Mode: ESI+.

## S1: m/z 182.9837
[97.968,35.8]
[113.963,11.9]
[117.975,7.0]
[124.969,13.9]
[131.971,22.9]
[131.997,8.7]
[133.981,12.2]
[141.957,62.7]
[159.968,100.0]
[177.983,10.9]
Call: Reads as inorganic or metal-containing ion. Observed at 53 s.

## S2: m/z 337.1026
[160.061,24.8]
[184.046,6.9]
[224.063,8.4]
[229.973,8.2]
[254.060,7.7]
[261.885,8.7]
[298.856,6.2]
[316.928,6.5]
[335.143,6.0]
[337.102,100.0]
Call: Tentative composition C18H18NaO5+. A better scan would help confirm this. Observed at 54 s.

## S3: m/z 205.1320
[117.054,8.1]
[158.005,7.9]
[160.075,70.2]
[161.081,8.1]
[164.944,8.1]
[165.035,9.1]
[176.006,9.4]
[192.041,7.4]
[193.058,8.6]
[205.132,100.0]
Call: Ion C12H17N2O+, likely [M+H]+ of C12H16N2O; structure open. A better scan would help confirm this. Observed at 55 s.
Assigned peaks: 205.132 C12H17N2O+ (precursor); 160.075 C10H10NO+ (C2H7N lost)

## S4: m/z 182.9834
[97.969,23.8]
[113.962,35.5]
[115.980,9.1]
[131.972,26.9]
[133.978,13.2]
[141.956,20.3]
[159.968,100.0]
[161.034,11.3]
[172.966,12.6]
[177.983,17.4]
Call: Reads as inorganic or metal-containing ion. Observed at 55 s.

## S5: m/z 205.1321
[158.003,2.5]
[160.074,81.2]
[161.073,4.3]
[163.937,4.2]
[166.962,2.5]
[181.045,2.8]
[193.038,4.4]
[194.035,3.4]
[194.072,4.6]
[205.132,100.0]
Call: Ion formula C12H17N2O+; adduct and structure open. A better scan would help confirm this. Observed at 56 s.
Assigned peaks: 205.132 C12H17N2O+ (precursor); 160.074 C10H10NO+ (C2H7N lost)
Chance of each structure for C12H16N2O [M+H]+: Psilocin, CN(C)CCc1c[nH]c2cccc(O)c12 (0.05); 5-Methoxygramine, COc1ccc2[nH]cc(CN(C)C)c2c1 (0.03); Bufotenine, CN(C)CCc1c[nH]c2ccc(O)cc12 (0.03); other (0.89)

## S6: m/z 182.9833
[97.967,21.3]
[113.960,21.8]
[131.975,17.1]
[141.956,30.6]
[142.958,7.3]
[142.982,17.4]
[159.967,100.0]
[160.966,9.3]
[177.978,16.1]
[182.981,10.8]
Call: Reads as inorganic or metal-containing ion. Observed at 57 s.

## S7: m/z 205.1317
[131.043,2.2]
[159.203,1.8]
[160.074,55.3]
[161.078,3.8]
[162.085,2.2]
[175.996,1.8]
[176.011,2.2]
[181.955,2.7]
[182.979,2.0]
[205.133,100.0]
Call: Ion C12H17N2O+, likely [M+H]+ of C12H16N2O; structure open. A better scan would help confirm this. Observed at 59 s.
Assigned peaks: 205.133 C12H17N2O+ (precursor); 160.074 C10H10NO+ (C2H7N lost)
Chance of each structure for C12H16N2O [M+H]+: Bufotenine, CN(C)CCc1c[nH]c2ccc(O)cc12 (0.23); Psilocin, CN(C)CCc1c[nH]c2cccc(O)c12 (0.07); other (0.70)

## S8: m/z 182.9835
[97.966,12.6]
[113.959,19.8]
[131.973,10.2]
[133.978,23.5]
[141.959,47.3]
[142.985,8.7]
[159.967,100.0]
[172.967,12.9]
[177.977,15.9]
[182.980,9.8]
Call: Reads as inorganic or metal-containing ion. Observed at 59 s.

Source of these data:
Species: Citrus sinensis
MS platform: maXis 4G
Preparation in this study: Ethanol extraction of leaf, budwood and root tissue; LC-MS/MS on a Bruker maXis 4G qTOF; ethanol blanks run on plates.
Sample: material: Roots; setting: orchard grove; disease rating: 3; strain: Temple scion; genotype: rootstock Cleopatra Mandarin; extract: ethanol
Study: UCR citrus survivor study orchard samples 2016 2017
